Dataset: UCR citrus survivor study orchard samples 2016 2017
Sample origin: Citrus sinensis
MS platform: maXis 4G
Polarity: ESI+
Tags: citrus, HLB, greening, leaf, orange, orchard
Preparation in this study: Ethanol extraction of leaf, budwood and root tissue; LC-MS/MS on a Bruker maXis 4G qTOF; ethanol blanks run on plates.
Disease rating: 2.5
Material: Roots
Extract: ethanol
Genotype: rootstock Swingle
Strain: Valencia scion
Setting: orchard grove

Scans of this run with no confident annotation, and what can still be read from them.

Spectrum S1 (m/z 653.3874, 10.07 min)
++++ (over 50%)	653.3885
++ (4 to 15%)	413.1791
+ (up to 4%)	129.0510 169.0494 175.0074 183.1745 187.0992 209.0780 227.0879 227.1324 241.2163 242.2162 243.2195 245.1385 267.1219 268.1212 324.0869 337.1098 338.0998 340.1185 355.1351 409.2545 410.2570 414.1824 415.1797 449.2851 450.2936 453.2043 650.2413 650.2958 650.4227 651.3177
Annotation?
Likely formula C33H58O11 ([M+Na]+, ion C33H58NaO11+). Class: Carboxylic acids and derivatives. Confidence 0.88.
Peak formulas, by exact mass: 129.0510 C4H10NaO3+; 169.0494 C8H9O4+; 175.0074 C2H7O9+; 183.1745 C12H23O+; 209.0780 C9H14NaO4+; 241.2163 C15H29O2+; 409.2545 C21H38NaO6+; 449.2851 C24H42NaO6+; 653.3885 C33H58NaO11+ precursor

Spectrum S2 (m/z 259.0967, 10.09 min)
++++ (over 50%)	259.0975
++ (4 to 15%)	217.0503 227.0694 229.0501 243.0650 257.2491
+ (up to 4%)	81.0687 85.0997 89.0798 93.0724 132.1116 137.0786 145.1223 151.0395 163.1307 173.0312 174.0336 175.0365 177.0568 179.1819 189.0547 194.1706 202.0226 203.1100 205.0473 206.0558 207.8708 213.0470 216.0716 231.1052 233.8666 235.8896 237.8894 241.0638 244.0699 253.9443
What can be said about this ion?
Composition C15H15O4+; not identified further.

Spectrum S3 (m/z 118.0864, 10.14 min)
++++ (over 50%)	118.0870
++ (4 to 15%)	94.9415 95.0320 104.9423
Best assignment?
Composition C5H12NO2+; not identified further.

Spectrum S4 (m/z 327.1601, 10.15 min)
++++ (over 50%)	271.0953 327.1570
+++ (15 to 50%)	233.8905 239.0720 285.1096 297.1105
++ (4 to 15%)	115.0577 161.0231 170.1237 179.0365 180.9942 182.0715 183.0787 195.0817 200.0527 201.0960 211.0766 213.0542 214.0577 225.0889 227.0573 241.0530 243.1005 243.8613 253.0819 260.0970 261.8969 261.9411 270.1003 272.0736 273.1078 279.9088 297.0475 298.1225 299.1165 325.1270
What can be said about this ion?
Best ion formula, uncertain: C20H23O4+. Confidence 0.71.
Peak formulas, by exact mass: 161.0231 C9H5O3+; 195.0817 C14H11O+; 211.0766 C14H11O2+; 213.0542 C13H9O3+; 239.0720 C15H11O3+; 243.1005 C15H15O3+; 271.0953 C16H15O4+; 297.1105 C18H17O4+; 327.1570 C20H23O4+ precursor

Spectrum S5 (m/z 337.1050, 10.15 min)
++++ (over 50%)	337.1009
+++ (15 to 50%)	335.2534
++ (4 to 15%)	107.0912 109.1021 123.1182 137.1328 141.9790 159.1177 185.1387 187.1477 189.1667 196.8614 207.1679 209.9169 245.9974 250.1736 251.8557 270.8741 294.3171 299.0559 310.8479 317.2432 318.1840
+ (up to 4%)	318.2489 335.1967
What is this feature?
Fragments with one fitting formula: 159.1177 C12H15+, 137.1328 C10H17+, 123.1182 C9H15+, 109.1021 C8H13+. Formula: undetermined. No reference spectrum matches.

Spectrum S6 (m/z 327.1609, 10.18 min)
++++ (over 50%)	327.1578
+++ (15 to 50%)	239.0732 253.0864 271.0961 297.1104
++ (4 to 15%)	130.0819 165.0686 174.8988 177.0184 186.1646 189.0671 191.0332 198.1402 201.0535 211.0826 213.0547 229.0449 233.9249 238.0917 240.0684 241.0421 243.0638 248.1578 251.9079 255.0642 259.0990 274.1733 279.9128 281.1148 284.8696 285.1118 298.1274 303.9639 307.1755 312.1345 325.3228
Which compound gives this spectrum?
Best ion formula, uncertain: C20H23O4+. A better scan would help confirm this.

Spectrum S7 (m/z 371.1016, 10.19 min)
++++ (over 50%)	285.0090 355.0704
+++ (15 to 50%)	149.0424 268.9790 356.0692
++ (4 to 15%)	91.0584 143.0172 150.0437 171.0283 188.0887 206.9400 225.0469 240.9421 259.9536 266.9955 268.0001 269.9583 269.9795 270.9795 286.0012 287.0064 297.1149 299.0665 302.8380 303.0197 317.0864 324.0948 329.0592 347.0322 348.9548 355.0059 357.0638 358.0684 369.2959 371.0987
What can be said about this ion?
Reads as siloxane background ion. Confidence 0.95.

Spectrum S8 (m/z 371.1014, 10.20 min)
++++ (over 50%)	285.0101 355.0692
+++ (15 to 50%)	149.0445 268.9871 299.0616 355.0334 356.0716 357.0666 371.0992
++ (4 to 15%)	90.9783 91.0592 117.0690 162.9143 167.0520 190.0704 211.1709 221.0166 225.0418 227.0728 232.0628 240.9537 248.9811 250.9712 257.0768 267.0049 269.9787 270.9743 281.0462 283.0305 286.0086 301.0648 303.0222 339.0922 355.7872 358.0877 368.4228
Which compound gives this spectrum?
Reads as siloxane background ion. Confidence 0.95.

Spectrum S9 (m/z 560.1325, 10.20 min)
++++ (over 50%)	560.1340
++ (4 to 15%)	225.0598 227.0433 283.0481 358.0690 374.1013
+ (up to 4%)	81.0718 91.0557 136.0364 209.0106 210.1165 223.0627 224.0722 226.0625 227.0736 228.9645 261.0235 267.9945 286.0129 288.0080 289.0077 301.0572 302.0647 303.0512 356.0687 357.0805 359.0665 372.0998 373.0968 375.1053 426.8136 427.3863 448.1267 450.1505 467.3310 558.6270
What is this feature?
Ranked ion formulas (unconfirmed): C33H22NO8+ (score 0.11, explains 96%). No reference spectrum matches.

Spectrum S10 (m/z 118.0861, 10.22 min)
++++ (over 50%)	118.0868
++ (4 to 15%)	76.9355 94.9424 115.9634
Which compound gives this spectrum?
Best ion formula, uncertain: C5H12NO2+.

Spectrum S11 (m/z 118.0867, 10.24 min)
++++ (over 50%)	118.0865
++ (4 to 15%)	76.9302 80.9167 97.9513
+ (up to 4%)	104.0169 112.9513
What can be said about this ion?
Best ion formula, uncertain: C5H12NO2+.

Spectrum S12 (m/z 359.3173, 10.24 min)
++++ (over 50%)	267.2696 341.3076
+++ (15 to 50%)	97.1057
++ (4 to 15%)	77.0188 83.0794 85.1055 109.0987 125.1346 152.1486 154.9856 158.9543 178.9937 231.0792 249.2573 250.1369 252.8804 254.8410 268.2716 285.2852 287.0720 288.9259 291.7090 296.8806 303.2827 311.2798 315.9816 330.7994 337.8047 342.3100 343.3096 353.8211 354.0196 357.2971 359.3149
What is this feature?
Likely formula C21H42O4 ([M+H]+, ion C21H43O4+). Confidence 0.88.
Peak formulas, by exact mass: 249.2573 C18H33+; 267.2696 C18H35O+; 341.3076 C21H41O3+; 359.3149 C21H43O4+ precursor

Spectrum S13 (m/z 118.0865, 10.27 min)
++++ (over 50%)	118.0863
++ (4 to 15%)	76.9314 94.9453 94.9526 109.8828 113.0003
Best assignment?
Composition C5H12NO2+; not identified further.

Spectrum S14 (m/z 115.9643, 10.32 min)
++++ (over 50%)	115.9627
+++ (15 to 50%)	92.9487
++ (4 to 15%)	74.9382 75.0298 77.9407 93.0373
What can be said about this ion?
Reads as inorganic or metal-containing ion. A better scan would help confirm this. Confidence 0.75.

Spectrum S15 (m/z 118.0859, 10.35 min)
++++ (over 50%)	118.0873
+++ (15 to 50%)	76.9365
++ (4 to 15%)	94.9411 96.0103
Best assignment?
Best ion formula, uncertain: C5H12NO2+.

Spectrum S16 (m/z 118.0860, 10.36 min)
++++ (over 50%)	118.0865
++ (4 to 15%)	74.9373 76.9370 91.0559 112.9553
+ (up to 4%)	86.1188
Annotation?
Composition C5H12NO2+; not identified further.
